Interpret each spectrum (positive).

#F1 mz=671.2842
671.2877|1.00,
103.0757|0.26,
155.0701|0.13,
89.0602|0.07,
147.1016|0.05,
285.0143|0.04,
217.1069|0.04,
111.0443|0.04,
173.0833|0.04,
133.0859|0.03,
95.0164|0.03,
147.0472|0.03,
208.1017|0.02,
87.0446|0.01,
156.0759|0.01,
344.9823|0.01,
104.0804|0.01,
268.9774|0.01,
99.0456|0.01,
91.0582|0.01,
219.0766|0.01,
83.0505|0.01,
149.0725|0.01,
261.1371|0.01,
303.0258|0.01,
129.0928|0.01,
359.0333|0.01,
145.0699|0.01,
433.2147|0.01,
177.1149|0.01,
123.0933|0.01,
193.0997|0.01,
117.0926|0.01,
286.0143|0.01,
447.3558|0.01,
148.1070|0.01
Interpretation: Small ions: 89.0602 C4H9O2+, 87.0446 C4H7O2+. Commonly read as 89.0602 (polyethylene glycol unit), though other structures fit. Retention time: 6.8 min.

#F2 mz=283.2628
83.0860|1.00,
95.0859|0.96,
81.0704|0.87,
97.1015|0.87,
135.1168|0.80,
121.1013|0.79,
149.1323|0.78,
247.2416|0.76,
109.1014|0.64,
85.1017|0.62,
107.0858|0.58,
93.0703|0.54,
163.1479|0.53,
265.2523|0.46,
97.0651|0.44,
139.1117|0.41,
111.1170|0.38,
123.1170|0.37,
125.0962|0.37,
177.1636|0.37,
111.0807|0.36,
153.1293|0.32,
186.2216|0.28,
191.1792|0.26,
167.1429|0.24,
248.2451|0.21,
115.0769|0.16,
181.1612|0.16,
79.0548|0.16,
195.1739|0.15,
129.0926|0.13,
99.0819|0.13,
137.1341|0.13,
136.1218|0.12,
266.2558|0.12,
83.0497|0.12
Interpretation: Likely formula C18H34O2 ([M+H]+, ion C18H35O2+). Retention time: 6.8 min.
Peak formulas, by exact mass: 265.2523 C18H33O+ | 247.2416 C18H31+ | 195.1739 C13H23O+ | 167.1429 C11H19O+ | 149.1323 C11H17+ | 139.1117 C9H15O+ | 135.1168 C10H15+ | 125.0962 C8H13O+ | 123.1170 C9H15+ | 121.1013 C9H13+ | 111.1170 C8H15+ | 111.0807 C7H11O+ | 109.1014 C8H13+ | 107.0858 C8H11+ | 97.1015 C7H13+ | 97.0651 C6H9O+ | 95.0859 C7H11+ | 93.0703 C7H9+ | 85.1017 C6H13+ | 83.0860 C6H11+ | 83.0497 C5H7O+ | 81.0704 C6H9+ | 79.0548 C6H7+

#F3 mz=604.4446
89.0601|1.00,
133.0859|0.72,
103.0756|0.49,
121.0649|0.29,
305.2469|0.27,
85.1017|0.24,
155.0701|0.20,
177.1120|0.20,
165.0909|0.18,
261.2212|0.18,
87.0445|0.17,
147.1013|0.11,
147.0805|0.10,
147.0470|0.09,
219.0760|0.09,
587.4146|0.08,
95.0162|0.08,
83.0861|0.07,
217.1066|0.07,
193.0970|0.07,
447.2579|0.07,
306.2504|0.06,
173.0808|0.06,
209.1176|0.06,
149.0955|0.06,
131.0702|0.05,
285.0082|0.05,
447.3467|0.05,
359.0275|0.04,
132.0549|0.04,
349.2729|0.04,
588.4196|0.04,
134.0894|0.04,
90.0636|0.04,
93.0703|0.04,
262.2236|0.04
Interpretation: Likely formula C32H58O9 ([M+NH4]+, ion C32H62NO9+). Retention time: 7.0 min.
Peak formulas, by exact mass: 587.4146 C32H59O9+ | 447.2579 C22H39O9+ | 305.2469 C20H33O2+ | 261.2212 C18H29O+ | 217.1066 C10H17O5+ | 209.1176 C12H17O3+ | 173.0808 C8H13O4+ | 165.0909 C10H13O2+ | 149.0955 C10H13O+ | 147.1013 C7H15O3+ | 147.0805 C10H11O+ | 131.0702 C6H11O3+ | 121.0649 C8H9O+ | 103.0756 C5H11O2+ | 87.0445 C4H7O2+ | 85.1017 C6H13+ | 83.0861 C6H11+

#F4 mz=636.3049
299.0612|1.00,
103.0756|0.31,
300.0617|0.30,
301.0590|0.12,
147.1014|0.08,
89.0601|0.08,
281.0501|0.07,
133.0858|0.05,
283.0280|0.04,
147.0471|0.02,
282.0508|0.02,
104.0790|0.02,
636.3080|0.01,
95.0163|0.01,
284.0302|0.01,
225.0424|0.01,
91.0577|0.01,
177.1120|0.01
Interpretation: Reads as siloxane background ion. Retention time: 7.9 min.

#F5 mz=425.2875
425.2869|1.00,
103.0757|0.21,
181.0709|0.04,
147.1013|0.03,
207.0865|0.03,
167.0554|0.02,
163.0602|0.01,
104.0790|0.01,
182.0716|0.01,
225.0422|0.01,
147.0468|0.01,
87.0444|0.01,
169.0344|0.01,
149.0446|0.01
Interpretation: [M+Na]+ of C22H42O6; probably Span 40, CCCCCCCCCCCCCCCC(=O)OCC(O)C1OCC(O)C1O or a near isomer. A better scan would help confirm this. Retention time: 7.9 min.
Ranked candidates for C22H42O6 [M+Na]+: Span 40, CCCCCCCCCCCCCCCC(=O)OCC(O)C1OCC(O)C1O, p=0.34 | something else, p=0.66
Peak formulas, by exact mass: 425.2869 precursor | 207.0865 C8H15O6+ | 181.0709 C6H13O6+ | 167.0554 C5H11O6+ | 163.0602 C6H11O5+ | 147.1013 C7H15O3+ | 103.0757 C5H11O2+

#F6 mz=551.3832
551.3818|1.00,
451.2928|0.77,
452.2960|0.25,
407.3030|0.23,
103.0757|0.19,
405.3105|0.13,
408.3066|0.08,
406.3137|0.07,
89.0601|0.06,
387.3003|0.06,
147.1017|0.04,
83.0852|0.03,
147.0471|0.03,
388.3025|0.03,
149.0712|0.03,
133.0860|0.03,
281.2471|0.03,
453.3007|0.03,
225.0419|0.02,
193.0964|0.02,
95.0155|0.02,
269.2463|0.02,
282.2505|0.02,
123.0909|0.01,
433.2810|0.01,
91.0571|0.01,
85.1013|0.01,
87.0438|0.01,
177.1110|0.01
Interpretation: Ion formula probably C32H52N2NaO4+. Another ion of the same compound would help confirm this. Retention time: 8.2 min.
Peak formulas, by exact mass: 551.3818 precursor | 451.2928 C26H40N2NaO3+ | 407.3030 C25H40N2NaO+ | 406.3137 C28H40NO+ | 147.1017 C7H15O3+ | 103.0757 C5H11O2+ | 83.0852 C6H11+

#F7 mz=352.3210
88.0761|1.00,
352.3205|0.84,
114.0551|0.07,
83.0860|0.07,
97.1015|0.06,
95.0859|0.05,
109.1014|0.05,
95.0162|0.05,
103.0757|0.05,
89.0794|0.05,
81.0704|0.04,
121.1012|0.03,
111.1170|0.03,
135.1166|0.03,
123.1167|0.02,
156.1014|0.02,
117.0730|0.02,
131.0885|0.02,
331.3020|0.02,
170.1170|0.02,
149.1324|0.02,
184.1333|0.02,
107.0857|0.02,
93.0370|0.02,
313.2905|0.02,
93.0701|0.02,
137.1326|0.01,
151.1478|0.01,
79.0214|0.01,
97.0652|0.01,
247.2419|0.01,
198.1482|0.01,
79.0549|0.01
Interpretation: Tentatively 1-morpholin-4-yloctadec-9-en-1-one, CCCCCCCCC=CCCCCCCCC(=O)N1CCOCC1 or a related isomer (C22H41NO2, [M+H]+). Retention time: 8.5 min.
Ranked candidates for C22H41NO2 [M+H]+: 1-morpholin-4-yloctadec-9-en-1-one, CCCCCCCCC=CCCCCCCCC(=O)N1CCOCC1, p=0.53 | something else, p=0.47
Peak formulas, by exact mass: 352.3205 precursor | 114.0551 C5H8NO2+ | 109.1014 C8H13+ | 103.0757 C5H11O2+ | 97.1015 C7H13+ | 95.0859 C7H11+ | 88.0761 C4H10NO+ | 83.0860 C6H11+ | 81.0704 C6H9+

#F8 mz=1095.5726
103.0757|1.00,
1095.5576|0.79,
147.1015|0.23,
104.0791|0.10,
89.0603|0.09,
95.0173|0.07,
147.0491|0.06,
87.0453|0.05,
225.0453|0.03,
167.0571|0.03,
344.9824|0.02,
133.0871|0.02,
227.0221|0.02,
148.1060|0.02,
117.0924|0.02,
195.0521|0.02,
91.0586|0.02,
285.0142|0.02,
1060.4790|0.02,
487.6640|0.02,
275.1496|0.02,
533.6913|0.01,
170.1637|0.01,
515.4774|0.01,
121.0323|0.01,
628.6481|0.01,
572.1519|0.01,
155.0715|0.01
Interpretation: Small ions: 89.0603 C4H9O2+, 87.0453 C4H7O2+. Retention time: 8.7 min.

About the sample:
Organism or sample type: Homo sapiens
Instrument: Q Exactive
Study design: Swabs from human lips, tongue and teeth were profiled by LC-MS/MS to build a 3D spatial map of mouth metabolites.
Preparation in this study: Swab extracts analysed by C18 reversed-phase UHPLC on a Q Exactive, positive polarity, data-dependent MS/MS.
Method: C18 RP-UHPLC, Q Exactive, positive mode
Material: mouth swab
Study: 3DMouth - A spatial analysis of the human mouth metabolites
